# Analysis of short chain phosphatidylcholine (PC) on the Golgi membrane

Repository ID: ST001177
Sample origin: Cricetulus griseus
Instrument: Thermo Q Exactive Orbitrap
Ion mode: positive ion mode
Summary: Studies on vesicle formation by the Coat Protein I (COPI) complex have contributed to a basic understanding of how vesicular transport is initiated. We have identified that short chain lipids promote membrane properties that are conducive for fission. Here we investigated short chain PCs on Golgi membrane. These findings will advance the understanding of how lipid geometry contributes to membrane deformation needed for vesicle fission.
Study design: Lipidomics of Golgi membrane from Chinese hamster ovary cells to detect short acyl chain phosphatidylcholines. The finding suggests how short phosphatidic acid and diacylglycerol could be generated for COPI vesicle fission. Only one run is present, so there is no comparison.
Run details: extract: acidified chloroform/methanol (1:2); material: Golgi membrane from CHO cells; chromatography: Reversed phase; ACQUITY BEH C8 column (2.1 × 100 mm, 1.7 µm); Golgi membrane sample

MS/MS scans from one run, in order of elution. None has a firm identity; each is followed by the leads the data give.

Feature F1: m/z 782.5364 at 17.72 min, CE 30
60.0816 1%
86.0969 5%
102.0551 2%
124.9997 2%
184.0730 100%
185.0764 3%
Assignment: Ion formula probably C43H77NO9P+. The spectrum may be mixed.
Peaks:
  86.0969 C5H12N+
  184.0730 C5H15NO4P+

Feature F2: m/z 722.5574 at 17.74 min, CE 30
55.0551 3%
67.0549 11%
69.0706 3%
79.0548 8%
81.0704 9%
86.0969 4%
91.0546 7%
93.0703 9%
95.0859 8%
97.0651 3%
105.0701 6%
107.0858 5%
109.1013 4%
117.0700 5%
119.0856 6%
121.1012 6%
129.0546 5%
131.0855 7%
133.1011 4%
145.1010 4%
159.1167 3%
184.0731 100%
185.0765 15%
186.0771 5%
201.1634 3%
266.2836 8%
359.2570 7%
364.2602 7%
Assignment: Small ions: 131.0855 C10H11+, 121.1012 C9H13+, 119.0856 C9H11+, 107.0858 C8H11+, 105.0701 C8H9+, 95.0859 C7H11+, 93.0703 C7H9+, 91.0546 C7H7+, 81.0704 C6H9+, 79.0548 C6H7+, 67.0549 C5H7+. No formula scored well. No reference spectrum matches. The spectrum may be mixed.

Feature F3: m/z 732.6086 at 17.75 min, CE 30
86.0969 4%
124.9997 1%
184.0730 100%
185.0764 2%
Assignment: The ion is C41H84N2O6P+. What was isolated is the M+1 isotope of that ion. (p = 0.97) The spectrum may be mixed.

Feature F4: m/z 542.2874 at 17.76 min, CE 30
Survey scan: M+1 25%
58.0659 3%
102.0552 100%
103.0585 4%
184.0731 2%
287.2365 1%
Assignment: Small ions: 102.0552 C4H8NO2+. Candidate ion formulas, none certain: C27H45NO8P+ 0.58. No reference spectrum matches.

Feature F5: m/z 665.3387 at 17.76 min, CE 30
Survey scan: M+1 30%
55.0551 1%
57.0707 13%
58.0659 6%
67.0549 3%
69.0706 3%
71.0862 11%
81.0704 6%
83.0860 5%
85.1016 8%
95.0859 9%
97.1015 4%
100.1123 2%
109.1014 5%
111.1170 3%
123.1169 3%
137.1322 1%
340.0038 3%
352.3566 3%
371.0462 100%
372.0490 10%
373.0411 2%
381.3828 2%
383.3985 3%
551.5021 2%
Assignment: Small ions: 109.1014 C8H13+, 95.0859 C7H11+, 85.1016 C6H13+, 81.0704 C6H9+, 71.0862 C5H11+. No formula scored well. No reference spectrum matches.

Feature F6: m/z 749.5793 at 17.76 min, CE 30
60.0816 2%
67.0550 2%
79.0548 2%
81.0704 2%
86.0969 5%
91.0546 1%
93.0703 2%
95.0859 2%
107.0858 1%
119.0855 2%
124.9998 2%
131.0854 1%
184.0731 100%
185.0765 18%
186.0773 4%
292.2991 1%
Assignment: Candidate ion formulas, none certain: C40H82N2O8P+ 0.80. If right, neutral C40H81N2O8P, [M+H]+. Assuming C40H82N2O8P+: fragments: 184.0731 C5H15NO4P+, 86.0969 C5H12N+. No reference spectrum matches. The spectrum may be mixed.

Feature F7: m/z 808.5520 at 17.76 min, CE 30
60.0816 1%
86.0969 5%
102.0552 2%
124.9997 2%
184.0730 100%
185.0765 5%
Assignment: Ion formula probably C45H79NO9P+. The spectrum may be mixed.
Peaks:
  86.0969 C5H12N+
  184.0730 C5H15NO4P+

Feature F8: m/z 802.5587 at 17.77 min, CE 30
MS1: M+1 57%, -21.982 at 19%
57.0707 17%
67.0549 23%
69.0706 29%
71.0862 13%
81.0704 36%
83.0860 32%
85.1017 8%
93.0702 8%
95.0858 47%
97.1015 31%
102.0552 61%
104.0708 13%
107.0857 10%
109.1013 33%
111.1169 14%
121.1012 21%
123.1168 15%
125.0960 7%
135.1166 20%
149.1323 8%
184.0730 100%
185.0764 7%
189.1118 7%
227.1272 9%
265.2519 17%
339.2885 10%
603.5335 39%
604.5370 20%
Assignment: Likely formula C43H80NO10P ([M+H]+, ion C43H81NO10P+). Likely class: Glycerophospholipids. (p = 0.89).
Peaks:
  57.0707 C4H9+
  67.0549 C5H7+
  69.0706 C5H9+
  71.0862 C5H11+
  81.0704 C6H9+
  83.0860 C6H11+
  85.1017 C6H13+
  93.0702 C7H9+
  95.0858 C7H11+
  97.1015 C7H13+
  102.0552 C4H8NO2+
  104.0708 C4H10NO2+
  107.0857 C8H11+
  109.1013 C8H13+
  111.1169 C8H15+
  121.1012 C9H13+
  125.0960 C8H13O+
  135.1166 C10H15+
  149.1323 C11H17+
  184.0730 C5H15NO4P+
  189.1118 C9H17O4+
  227.1272 C12H19O4+
  603.5335 C39H71O4+ (loss of C4H10NO6P)
Structure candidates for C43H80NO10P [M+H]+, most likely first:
  44% CCCCCC=CCC=CCCCCCCCC(=O)OC(COC(=O)CCCCCCCCCCCCCCCCC)COP(=O)(O)OCCNCC(=O)O
  7% CCCCCCCCC=CCCCCCCCC(=O)OCC(COP(=O)(O)OCC(NC)C(=O)O)OC(=O)CCCCCCCC=CCCCCCCCC
  3% CCCCCCCCC=CCCCCCCCC(=O)OCC(COP(=O)(O)OC(C)C(N)C(=O)O)OC(=O)CCCCCCCC=CCCCCCCCC
  3% CCCCCCCCC=CCCCCCCCC(=O)OCC(COP(=O)(O)OCC(N)C(=O)OC)OC(=O)CCCCCCCC=CCCCCCCCC
  43% not listed

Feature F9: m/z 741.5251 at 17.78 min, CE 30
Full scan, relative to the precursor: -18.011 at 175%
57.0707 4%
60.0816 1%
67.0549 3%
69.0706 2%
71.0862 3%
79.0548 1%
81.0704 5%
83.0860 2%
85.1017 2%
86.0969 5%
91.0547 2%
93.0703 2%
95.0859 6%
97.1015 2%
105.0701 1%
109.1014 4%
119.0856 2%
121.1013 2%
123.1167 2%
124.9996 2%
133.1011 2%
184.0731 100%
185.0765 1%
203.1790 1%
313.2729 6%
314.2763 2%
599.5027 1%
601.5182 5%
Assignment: Likely the lipid PE 36:4 (C41H74NO8P, [M+H]+). What was isolated is the M+1 isotope of that ion. (p = 0.88)

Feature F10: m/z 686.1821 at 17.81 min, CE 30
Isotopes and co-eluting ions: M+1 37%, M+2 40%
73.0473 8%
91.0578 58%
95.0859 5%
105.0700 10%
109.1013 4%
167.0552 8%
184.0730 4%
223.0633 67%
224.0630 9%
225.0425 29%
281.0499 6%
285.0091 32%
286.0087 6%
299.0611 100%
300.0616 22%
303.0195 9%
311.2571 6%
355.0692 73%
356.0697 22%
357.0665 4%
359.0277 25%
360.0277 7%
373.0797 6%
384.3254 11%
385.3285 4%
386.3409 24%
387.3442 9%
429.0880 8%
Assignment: Likely siloxane background ion. (p = 0.95)

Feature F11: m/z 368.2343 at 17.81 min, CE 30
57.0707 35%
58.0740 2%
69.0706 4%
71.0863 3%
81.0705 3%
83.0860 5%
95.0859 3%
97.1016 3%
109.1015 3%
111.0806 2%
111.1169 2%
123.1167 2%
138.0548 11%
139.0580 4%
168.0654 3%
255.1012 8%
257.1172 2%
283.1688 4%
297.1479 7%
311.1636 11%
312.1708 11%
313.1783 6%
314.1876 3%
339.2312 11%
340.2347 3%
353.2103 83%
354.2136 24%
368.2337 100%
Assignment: Small ions: 83.0860 C6H11+, 69.0706 C5H9+. No formula scored well. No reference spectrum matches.

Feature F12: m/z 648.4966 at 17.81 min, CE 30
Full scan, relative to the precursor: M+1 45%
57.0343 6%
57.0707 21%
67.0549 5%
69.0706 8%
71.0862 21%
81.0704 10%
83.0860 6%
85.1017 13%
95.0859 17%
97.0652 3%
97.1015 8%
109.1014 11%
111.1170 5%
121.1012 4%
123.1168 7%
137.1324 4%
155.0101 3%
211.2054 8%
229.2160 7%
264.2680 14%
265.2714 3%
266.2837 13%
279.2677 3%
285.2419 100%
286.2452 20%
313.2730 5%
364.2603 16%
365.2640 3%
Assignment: The ion is C35H71NO7P+.

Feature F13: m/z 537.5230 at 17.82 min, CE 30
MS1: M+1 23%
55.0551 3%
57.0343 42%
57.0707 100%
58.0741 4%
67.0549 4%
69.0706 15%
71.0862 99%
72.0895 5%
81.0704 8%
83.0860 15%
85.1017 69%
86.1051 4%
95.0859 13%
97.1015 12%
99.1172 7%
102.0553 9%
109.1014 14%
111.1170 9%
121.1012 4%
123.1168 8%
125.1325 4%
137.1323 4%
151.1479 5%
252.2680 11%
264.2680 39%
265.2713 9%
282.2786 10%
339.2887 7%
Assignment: Ion formula probably C35H69O3+. (p = 0.60).
Peaks:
  57.0343 C3H5O+
  57.0707 C4H9+
  69.0706 C5H9+
  71.0862 C5H11+
  81.0704 C6H9+
  83.0860 C6H11+
  85.1017 C6H13+
  95.0859 C7H11+
  97.1015 C7H13+
  99.1172 C7H15+
  109.1014 C8H13+
  111.1170 C8H15+
  125.1325 C9H17+
  151.1479 C11H19+

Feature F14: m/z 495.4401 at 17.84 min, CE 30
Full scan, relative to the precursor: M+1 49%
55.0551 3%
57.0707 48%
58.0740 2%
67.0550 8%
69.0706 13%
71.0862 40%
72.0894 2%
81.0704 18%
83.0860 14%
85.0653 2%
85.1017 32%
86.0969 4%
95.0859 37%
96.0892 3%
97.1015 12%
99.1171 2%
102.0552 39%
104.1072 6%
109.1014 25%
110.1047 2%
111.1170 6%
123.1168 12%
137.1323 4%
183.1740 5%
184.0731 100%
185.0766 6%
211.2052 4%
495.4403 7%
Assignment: Small ions: 111.1170 C8H15+, 109.1014 C8H13+, 104.1072 C5H14NO+, 102.0552 C4H8NO2+, 97.1015 C7H13+, 95.0859 C7H11+, 85.1017 C6H13+, 83.0860 C6H11+, 81.0704 C6H9+, 71.0862 C5H11+, 69.0706 C5H9+, 67.0550 C5H7+. No formula scored well. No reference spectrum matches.

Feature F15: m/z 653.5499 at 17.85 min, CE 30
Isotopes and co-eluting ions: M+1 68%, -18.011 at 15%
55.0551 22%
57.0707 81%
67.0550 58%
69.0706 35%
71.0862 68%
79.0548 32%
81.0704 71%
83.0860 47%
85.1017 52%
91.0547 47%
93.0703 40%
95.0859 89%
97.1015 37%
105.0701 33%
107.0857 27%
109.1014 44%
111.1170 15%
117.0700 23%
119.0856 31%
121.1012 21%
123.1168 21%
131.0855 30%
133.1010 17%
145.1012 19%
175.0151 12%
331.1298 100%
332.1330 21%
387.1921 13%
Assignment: The ion is C43H73O4+. Likely class: Glycerolipids. (p = 0.91).
Peaks:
  55.0551 C4H7+
  57.0707 C4H9+
  67.0550 C5H7+
  69.0706 C5H9+
  71.0862 C5H11+
  79.0548 C6H7+
  81.0704 C6H9+
  83.0860 C6H11+
  85.1017 C6H13+
  91.0547 C7H7+
  93.0703 C7H9+
  95.0859 C7H11+
  97.1015 C7H13+
  105.0701 C8H9+
  107.0857 C8H11+
  109.1014 C8H13+
  111.1170 C8H15+
  117.0700 C9H9+
  119.0856 C9H11+
  121.1012 C9H13+
  131.0855 C10H11+
  133.1010 C10H13+
  145.1012 C11H13+

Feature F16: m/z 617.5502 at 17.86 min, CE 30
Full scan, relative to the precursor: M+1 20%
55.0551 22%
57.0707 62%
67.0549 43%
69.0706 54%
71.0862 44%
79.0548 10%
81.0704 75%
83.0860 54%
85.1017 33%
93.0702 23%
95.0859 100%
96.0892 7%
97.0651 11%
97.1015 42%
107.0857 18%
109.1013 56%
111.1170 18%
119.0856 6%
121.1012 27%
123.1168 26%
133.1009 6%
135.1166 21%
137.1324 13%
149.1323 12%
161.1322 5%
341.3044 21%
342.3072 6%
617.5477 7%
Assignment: Ion formula probably C40H73O4+.
Peaks:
  55.0551 C4H7+
  57.0707 C4H9+
  67.0549 C5H7+
  69.0706 C5H9+
  71.0862 C5H11+
  79.0548 C6H7+
  81.0704 C6H9+
  83.0860 C6H11+
  85.1017 C6H13+
  93.0702 C7H9+
  95.0859 C7H11+
  97.0651 C6H9O+
  97.1015 C7H13+
  107.0857 C8H11+
  109.1013 C8H13+
  111.1170 C8H15+
  119.0856 C9H11+
  121.1012 C9H13+
  133.1009 C10H13+
  135.1166 C10H15+
  137.1324 C10H17+
  149.1323 C11H17+
  161.1322 C12H17+
  341.3044 C21H41O3+
  617.5477 C40H73O4+ precursor

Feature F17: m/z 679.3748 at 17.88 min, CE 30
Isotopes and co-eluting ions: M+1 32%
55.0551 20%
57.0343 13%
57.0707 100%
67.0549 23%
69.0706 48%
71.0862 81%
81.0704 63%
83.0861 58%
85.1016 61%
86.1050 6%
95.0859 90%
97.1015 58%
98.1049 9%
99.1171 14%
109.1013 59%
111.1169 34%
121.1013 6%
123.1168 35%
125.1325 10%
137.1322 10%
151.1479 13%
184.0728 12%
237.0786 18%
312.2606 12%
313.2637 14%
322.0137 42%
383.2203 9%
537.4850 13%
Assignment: Small ions: 151.1479 C11H19+, 137.1322 C10H17+, 125.1325 C9H17+, 121.1013 C9H13+, 111.1169 C8H15+, 109.1013 C8H13+, 99.1171 C7H15+, 97.1015 C7H13+, 95.0859 C7H11+, 85.1016 C6H13+, 83.0861 C6H11+, 81.0704 C6H9+, 71.0862 C5H11+, 69.0706 C5H9+, 67.0549 C5H7+. No formula scored well. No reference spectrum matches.

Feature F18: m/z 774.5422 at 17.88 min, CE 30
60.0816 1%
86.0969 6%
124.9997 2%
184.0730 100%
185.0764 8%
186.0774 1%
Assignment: Ion formula probably C45H77NO7P+. Another ion of the same compound would help confirm this. (p = 0.51) The spectrum may be mixed.
Peaks:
  86.0969 C5H12N+
  184.0730 C5H15NO4P+

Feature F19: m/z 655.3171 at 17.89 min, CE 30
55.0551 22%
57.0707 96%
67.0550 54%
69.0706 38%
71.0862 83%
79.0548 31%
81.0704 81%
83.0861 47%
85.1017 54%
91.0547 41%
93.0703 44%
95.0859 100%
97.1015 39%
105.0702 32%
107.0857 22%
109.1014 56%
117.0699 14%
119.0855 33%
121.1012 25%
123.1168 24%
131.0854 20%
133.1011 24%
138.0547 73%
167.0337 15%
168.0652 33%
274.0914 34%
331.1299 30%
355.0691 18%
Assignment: Small ions: 133.1011 C10H13+, 131.0854 C10H11+, 121.1012 C9H13+, 119.0855 C9H11+, 117.0699 C9H9+, 109.1014 C8H13+, 107.0857 C8H11+, 105.0702 C8H9+, 97.1015 C7H13+, 95.0859 C7H11+, 93.0703 C7H9+, 91.0547 C7H7+, 85.1017 C6H13+, 83.0861 C6H11+, 81.0704 C6H9+, 79.0548 C6H7+, 71.0862 C5H11+, 69.0706 C5H9+, 67.0550 C5H7+. Possible markers: 91.0547 (benzyl or tropylium). No formula scored well. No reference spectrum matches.
